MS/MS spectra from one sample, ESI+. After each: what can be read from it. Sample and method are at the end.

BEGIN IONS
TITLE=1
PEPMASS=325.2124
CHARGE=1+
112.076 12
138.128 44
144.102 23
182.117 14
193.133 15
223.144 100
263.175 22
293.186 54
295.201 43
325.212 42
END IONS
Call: Small ions: 144.102 C7H14NO2+, 138.128 C9H16N+, 112.076 C6H10NO+. No confident formula. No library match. It comes off at 298 s.

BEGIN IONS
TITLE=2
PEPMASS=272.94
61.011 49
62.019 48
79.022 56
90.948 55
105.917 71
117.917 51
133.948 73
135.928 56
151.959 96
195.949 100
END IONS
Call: Reads as inorganic or metal-containing ion. It comes off at 66 s.

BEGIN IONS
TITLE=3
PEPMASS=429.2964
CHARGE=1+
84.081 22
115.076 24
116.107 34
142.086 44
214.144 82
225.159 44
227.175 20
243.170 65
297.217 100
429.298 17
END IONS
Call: Small ions: 142.086 C7H12NO2+, 116.107 C6H14NO+, 115.076 C6H11O2+, 84.081 C5H10N+. Often a marker: 84.081 (lysine or pipecolate immonium); isomers are possible. No confident formula. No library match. It comes off at 341 s.

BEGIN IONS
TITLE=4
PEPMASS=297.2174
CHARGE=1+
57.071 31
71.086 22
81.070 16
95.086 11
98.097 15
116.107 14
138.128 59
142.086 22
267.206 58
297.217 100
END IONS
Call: Small ions: 142.086 C7H12NO2+, 138.128 C9H16N+, 116.107 C6H14NO+, 98.097 C6H12N+, 95.086 C7H11+, 81.070 C6H9+, 71.086 C5H11+. No confident formula. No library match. It comes off at 341 s.

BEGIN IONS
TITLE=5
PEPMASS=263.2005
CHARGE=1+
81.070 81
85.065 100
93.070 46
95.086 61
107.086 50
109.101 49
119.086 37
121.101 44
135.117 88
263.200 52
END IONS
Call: Small ions: 119.086 C9H11+, 109.101 C8H13+, 107.086 C8H11+, 95.086 C7H11+, 93.070 C7H9+, 85.065 C5H9O+, 81.070 C6H9+. No confident formula. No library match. It comes off at 254 s.

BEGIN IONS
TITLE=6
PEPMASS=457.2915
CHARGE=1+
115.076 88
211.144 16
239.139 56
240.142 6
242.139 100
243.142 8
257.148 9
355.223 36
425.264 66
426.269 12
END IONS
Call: Small ions: 115.076 C6H11O2+. No confident formula. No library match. It comes off at 344 s.

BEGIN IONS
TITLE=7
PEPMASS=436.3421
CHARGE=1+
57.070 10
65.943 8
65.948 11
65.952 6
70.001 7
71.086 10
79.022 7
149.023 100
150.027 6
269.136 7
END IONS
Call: Small ions: 149.023 C8H5O3+, 57.070 C4H9+. Often a marker: 149.023 (phthalate); isomers are possible. No confident formula. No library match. It comes off at 82 s.

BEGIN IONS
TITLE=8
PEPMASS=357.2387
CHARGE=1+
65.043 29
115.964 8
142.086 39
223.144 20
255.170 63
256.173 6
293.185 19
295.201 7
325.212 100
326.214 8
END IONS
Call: Small ions: 142.086 C7H12NO2+. No confident formula. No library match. It comes off at 298 s.

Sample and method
Organism or sample type: Euphorbiaceae
Mass spectrometer: Q-Exactive Plus
Preparation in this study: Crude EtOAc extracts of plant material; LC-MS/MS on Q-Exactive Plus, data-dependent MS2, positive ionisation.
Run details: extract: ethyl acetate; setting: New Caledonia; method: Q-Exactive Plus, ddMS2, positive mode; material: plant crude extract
Dataset: New Caledonian Euphorbiaceae part2
